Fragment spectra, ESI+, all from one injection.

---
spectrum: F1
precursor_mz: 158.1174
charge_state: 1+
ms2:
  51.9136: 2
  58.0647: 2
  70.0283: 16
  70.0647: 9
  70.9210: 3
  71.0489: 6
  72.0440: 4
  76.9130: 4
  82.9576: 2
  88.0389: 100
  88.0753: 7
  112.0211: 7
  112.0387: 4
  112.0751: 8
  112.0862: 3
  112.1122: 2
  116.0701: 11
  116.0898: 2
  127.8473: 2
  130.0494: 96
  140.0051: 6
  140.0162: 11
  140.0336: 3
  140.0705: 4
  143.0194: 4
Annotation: C8H16NO2+; most likely C8H15NO2 as [M+H]+. No structure assigned. Confidence 0.83. tR 1.0 min.
Peak formulas, by exact mass: m/z 70.0283 C3H4NO+ (loss of C5H12O); m/z 70.0647 C4H8N+ (loss of C4H8O2); m/z 71.0489 C4H7O+ (loss of C4H9NO); m/z 88.0389 C3H6NO2+ (loss of C5H10); m/z 88.0753 C4H10NO+ (loss of C4H6O); m/z 112.0751 C6H10NO+ (loss of C2H6O); m/z 116.0701 C5H10NO2+ (loss of C3H6)

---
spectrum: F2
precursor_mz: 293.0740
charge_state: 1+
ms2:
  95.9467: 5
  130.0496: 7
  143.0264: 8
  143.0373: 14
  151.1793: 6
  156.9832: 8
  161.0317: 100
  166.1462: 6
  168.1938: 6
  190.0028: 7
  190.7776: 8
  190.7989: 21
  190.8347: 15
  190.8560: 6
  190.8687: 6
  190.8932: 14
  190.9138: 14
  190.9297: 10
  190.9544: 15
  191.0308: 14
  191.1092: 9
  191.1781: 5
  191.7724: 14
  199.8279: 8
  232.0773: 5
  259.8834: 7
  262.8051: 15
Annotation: Tentative composition C11H14N2NaO6+. Another ion of the same compound would help confirm this. tR 1.5 min.

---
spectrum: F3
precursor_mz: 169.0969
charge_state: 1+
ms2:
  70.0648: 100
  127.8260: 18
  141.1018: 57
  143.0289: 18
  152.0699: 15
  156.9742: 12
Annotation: Tentatively Cyclo(-Ala-Pro), CC1N=C(O)C2CCCN2C1=O (C8H12N2O2, [M+H]+). Confidence 0.55. tR 2.1 min.
Chance of each structure for C8H12N2O2 [M+H]+: 55% Cyclo(-Ala-Pro), CC1N=C(O)C2CCCN2C1=O; 45% something else
Peak formulas, by exact mass: m/z 70.0648 C4H8N+ (loss of C4H5NO2); m/z 141.1018 C7H13N2O+ (loss of CO); m/z 152.0699 C8H10NO2+ (loss of NH3)

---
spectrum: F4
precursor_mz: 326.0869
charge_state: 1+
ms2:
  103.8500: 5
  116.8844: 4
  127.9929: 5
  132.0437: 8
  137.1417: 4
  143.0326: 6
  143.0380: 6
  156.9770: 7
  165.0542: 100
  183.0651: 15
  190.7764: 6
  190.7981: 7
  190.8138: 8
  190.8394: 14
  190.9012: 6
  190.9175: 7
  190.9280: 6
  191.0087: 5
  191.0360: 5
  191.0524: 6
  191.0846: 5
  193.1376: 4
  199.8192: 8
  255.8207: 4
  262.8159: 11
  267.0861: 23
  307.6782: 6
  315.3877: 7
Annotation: Tentative composition C14H16NO8+. Confidence 0.82. tR 3.7 min.
Peak formulas, by exact mass: m/z 132.0437 C8H6NO+; m/z 165.0542 C9H9O3+; m/z 183.0651 C9H11O4+; m/z 267.0861 C13H15O6+ (loss of CHNO2)

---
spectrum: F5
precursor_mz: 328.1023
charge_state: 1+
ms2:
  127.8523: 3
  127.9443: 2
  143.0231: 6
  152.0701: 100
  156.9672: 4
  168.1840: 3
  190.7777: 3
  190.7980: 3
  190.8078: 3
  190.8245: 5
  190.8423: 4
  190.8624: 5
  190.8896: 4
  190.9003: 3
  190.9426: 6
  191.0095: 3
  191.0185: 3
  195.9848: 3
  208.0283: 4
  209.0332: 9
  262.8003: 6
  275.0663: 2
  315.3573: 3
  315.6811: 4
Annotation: Tentatively Acetaminophen glucuronide, CC(=O)Nc1ccc(OC2OC(C(=O)O)C(O)C(O)C2O)cc1 or a related isomer (C14H17NO8, [M+H]+). Confidence 0.63. tR 4.9 min.
Chance of each structure for C14H17NO8 [M+H]+: 43% Acetaminophen glucuronide, CC(=O)Nc1ccc(OC2OC(C(=O)O)C(O)C(O)C2O)cc1; 57% something else
Peak formulas, by exact mass: m/z 152.0701 C8H10NO2+

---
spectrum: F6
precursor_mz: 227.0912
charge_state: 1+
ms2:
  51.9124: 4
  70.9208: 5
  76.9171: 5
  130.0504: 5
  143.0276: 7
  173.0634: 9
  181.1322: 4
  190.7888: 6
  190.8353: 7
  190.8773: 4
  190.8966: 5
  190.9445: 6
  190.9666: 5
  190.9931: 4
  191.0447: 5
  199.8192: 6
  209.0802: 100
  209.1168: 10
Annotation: C11H15O5+; most likely C11H14O5 as [M+H]+. No structure assigned. Confidence 0.72. tR 5.0 min.
Peak formulas, by exact mass: m/z 209.0802 C11H13O4+ (loss of H2O)

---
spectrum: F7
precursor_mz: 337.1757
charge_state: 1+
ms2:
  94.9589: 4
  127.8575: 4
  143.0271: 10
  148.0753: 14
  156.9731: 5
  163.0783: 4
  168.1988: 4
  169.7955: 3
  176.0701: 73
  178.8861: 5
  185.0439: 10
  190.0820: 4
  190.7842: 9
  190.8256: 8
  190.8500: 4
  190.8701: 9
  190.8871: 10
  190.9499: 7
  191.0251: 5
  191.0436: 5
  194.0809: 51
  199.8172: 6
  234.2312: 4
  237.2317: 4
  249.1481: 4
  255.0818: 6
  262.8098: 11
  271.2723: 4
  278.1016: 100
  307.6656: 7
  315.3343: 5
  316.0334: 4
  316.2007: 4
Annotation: Tentative composition C17H25N2O5+. Another ion of the same compound would help confirm this. Confidence 0.53. tR 5.4 min.
Peak formulas, by exact mass: m/z 148.0753 C9H10NO+; m/z 176.0701 C10H10NO2+; m/z 185.0439 C8H9O5+; m/z 194.0809 C10H12NO3+; m/z 278.1016 C14H16NO5+ (loss of C3H9N)

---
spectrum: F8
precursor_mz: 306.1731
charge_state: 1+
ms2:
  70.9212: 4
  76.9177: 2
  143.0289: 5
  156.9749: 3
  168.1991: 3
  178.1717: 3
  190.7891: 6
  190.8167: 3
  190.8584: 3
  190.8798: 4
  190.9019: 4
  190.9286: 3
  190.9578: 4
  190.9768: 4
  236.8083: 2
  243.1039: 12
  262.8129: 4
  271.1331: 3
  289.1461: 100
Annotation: Tentative formulas, best first: C14H28NO4S+ (32% of fragment height); C17H25ClN3+ (25% of fragment height). Under C14H28NO4S+: fragment formulas: 289.1461 C14H25O4S+, 243.1039 C12H19O3S+. Precursor loses NH3 to 289.1461. tR 6.3 min.

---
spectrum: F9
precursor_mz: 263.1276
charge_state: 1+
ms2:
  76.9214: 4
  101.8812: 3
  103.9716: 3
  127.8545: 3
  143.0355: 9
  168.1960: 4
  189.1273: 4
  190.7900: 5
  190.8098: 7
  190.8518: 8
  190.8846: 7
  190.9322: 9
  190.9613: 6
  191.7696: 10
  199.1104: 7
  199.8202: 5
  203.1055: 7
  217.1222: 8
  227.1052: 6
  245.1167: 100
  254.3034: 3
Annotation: C15H19O4+; most likely C15H18O4 as [M+H]+. No structure assigned. Confidence 0.73. tR 6.5 min.
Peak formulas, by exact mass: m/z 199.1104 C14H15O+ (loss of CH2O2 + H2O); m/z 203.1055 C13H15O2+ (loss of C2H4O2); m/z 217.1222 C14H17O2+ (loss of CH2O2); m/z 227.1052 C15H15O2+ (loss of 2 H2O); m/z 245.1167 C15H17O3+ (loss of H2O)

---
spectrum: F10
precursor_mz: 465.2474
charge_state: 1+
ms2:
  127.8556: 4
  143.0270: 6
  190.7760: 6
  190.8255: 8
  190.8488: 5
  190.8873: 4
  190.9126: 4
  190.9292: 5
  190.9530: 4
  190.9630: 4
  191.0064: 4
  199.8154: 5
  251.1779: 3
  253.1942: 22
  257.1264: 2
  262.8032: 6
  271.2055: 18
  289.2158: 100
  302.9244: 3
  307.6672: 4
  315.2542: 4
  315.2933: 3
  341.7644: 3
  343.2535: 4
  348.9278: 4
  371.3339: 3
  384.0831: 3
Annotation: C25H37O8+; most likely C25H36O8 as [M+H]+. No structure assigned. Confidence 0.82. tR 7.7 min.
Peak formulas, by exact mass: m/z 253.1942 C19H25+; m/z 271.2055 C19H27O+; m/z 289.2158 C19H29O2+

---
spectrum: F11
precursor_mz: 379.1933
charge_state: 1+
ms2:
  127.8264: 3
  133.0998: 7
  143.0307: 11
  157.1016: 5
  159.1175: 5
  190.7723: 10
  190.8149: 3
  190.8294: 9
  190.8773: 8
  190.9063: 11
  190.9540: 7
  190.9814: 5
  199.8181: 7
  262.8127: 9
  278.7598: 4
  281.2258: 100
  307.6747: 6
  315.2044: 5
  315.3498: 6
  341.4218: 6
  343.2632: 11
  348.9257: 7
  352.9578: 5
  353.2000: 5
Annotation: Tentative composition C21H31O4S+. Confidence 0.73. tR 7.8 min.
Peak formulas, by exact mass: m/z 157.1016 C12H13+; m/z 281.2258 C21H29+ (loss of H2O4S)

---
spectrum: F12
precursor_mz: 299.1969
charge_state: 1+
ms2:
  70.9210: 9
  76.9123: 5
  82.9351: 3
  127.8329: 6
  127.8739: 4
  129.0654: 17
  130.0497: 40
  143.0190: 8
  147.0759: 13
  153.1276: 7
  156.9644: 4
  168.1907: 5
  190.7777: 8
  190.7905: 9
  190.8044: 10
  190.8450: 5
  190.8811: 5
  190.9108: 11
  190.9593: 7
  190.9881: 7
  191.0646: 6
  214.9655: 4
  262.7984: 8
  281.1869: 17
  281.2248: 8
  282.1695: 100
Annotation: Precursor loses NH3 to 282.1695, H2O to 281.1869. tR 8.3 min.

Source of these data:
Species: Homo sapiens
MS platform: LTQ Orbitrap
Time: 60 min
Material: urine
Treatment: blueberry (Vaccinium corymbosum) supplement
Method: positive ionization, DDA, LTQ Orbitrap
Project: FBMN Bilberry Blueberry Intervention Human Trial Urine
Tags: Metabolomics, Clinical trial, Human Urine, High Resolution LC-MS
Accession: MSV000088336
